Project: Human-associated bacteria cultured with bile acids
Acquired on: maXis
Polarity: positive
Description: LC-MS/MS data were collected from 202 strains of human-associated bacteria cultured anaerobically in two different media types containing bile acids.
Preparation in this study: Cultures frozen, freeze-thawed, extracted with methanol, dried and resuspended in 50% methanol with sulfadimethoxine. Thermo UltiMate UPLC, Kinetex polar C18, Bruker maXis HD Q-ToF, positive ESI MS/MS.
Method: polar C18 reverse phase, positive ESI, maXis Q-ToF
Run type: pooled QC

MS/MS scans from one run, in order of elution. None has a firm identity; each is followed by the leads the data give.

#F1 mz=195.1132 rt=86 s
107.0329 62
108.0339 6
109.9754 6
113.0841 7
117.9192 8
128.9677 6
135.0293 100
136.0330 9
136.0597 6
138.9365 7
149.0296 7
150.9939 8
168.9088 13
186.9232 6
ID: Best ion formula, uncertain: C10H15N2O2+. Much of the strong signal is not assigned to this ion.

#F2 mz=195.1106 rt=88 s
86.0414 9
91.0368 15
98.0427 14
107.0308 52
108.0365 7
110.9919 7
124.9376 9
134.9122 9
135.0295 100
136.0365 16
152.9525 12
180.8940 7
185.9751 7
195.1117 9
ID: Losses from the precursor: C3H9N to 136.0365.

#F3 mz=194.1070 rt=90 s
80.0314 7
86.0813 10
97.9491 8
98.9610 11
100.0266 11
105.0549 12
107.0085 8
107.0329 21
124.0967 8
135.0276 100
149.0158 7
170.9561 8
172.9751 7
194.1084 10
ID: No confident match or formula.

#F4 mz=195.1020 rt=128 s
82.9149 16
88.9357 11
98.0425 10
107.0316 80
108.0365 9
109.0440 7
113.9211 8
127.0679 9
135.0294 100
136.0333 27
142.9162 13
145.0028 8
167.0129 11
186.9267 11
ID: Best ion formula, uncertain: C11H15O3+. A better scan would help confirm this. Much of the strong signal is not assigned to this ion.

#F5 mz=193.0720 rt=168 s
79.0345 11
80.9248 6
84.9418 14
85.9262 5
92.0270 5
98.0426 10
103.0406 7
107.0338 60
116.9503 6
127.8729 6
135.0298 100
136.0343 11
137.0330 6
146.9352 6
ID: Best ion formula, uncertain: C7H13O6+. A better scan would help confirm this.

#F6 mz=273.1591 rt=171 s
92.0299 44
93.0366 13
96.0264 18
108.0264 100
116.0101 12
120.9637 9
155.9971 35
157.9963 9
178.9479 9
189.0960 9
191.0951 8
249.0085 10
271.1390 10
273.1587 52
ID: Best ion formula, uncertain: C16H21N2O2+. A better scan would help confirm this. Much of the strong signal is not assigned to this ion.

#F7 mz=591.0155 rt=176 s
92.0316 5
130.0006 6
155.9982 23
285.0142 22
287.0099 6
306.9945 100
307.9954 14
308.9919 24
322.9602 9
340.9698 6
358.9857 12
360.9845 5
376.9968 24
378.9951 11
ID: Ion formula C20H18Cl2N8NaO4S2+; adduct and structure open. A better scan would help confirm this.
Annotated peaks: 130.0006 = C4HN3NaO+
Chance of each structure for C10H9ClN4O2S [2M+Na]+: Sulfachloropyridazine, Nc1ccc(S(=O)(=O)Nc2ccc(Cl)nn2)cc1, p=30%; Sulfaclozine, Nc1ccc(S(=O)(=O)Nc2cncc(Cl)n2)cc1, p=12%; not listed, p=58%

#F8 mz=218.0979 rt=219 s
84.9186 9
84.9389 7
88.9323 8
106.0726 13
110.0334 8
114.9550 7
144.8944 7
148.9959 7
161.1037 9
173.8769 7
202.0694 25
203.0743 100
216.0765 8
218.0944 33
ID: Best ion formula, uncertain: C16H12N+. A better scan would help confirm this.

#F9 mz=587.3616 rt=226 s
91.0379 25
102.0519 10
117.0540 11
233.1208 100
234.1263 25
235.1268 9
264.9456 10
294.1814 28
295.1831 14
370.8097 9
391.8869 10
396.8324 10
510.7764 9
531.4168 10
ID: Best ion formula, uncertain: C40H47N2O2+. A better scan would help confirm this.

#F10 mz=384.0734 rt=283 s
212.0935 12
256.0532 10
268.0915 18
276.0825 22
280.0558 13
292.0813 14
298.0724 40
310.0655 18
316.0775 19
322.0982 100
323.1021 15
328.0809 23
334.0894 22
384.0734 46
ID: Losses from the precursor: C3H2O3 to 298.0724. Formula candidates: C16H14F3N3O3P+, score 0.11.

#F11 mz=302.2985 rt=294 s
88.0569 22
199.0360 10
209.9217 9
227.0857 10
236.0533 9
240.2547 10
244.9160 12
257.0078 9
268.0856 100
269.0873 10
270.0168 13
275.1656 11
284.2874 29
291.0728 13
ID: Losses from the precursor: H2O to 284.2874.

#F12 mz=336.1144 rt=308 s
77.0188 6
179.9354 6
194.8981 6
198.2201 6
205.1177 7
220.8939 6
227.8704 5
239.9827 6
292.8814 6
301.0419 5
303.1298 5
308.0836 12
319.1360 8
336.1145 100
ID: Losses from the precursor: C2H4 to 308.0836.

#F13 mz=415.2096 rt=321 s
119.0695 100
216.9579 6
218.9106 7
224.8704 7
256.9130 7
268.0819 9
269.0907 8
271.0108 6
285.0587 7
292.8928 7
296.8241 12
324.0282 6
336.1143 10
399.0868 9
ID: Best ion formula, uncertain: C24H31O6+. A better scan would help confirm this.
Annotated peaks: 119.0695 = C5H11O3+

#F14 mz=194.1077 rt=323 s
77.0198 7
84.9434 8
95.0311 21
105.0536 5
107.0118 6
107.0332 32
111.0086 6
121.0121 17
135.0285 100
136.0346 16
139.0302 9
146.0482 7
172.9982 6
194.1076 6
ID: Not annotated.

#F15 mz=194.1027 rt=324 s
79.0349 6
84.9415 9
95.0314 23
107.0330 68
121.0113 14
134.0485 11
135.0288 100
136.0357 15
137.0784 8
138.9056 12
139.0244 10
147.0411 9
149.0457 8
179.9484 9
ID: Losses from the precursor: C3H9N to 135.0288. Low-mass fragments fit 107.0330 C3H7O4+.

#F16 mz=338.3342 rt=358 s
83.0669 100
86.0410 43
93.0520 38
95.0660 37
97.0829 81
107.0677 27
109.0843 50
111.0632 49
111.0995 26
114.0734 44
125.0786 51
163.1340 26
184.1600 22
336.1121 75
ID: Not annotated.

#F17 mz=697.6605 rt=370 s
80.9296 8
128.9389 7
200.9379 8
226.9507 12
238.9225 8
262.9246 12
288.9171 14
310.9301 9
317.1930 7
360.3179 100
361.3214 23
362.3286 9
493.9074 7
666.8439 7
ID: Best ion formula, uncertain: C44H86N2NaO2+. A better scan would help confirm this. Much of the strong signal is not assigned to this ion.

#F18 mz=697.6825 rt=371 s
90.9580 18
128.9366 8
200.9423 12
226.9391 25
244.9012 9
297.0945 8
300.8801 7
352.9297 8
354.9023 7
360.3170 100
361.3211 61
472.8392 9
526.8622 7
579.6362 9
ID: Reads as inorganic or metal-containing ion.

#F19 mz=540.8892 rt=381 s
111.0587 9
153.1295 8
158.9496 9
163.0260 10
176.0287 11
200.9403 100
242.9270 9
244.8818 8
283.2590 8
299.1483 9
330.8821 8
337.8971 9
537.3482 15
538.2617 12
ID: Reads as inorganic or metal-containing ion. A better scan would help confirm this.

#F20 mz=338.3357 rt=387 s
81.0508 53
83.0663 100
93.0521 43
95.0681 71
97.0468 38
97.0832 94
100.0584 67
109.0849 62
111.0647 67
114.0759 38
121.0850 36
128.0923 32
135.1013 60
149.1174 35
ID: Low-mass fragments fit 135.1013 C6H15O3+, 121.0850 C5H13O3+.

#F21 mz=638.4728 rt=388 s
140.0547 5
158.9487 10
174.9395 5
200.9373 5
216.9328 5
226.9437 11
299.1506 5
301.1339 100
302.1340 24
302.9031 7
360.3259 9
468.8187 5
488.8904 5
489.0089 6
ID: Best ion formula, uncertain: C33H69NO8P+. A better scan would help confirm this.
Annotated peaks: 140.0547 = C3H10NO5+; 158.9487 = C4O5P+

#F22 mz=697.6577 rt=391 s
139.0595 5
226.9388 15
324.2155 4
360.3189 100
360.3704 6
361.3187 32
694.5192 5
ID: Ion formula C44H86N2NaO2+; adduct and structure open. A better scan would help confirm this. Much of the strong signal is not assigned to this ion.

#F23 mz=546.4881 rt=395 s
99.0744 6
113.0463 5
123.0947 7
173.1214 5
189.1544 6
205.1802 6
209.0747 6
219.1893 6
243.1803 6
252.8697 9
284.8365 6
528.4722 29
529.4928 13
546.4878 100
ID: Best ion formula, uncertain: C35H64NO3+. A better scan would help confirm this.

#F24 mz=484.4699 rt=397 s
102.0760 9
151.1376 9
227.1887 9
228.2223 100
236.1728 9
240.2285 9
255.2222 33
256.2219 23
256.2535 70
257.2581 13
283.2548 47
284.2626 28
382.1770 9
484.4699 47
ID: Best ion formula, uncertain: C30H62NO3+. A better scan would help confirm this. Much of the strong signal is not assigned to this ion.

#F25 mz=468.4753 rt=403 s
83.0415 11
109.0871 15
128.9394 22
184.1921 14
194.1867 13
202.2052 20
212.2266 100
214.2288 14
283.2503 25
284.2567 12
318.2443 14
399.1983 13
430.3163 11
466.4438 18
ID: Best ion formula, uncertain: C30H62NO2+. A better scan would help confirm this. Much of the strong signal is not assigned to this ion.

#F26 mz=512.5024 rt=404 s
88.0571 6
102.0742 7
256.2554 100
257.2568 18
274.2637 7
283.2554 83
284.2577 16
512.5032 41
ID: Best ion formula, uncertain: C32H66NO3+. A better scan would help confirm this. Much of the strong signal is not assigned to this ion.

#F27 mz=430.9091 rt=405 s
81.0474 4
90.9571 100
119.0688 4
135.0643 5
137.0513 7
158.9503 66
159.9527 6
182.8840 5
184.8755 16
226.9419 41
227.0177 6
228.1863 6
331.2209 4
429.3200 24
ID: Reads as inorganic or metal-containing ion.

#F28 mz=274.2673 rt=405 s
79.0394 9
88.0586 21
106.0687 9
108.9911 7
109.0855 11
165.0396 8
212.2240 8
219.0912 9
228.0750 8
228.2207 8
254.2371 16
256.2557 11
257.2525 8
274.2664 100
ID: Losses from the precursor: H2O to 256.2557.

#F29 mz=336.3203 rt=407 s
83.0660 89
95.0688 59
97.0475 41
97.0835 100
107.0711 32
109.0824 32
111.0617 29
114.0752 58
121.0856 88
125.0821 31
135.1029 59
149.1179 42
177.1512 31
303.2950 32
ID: Low-mass fragments fit 121.0856 C5H13O3+, 107.0711 C4H11O3+.
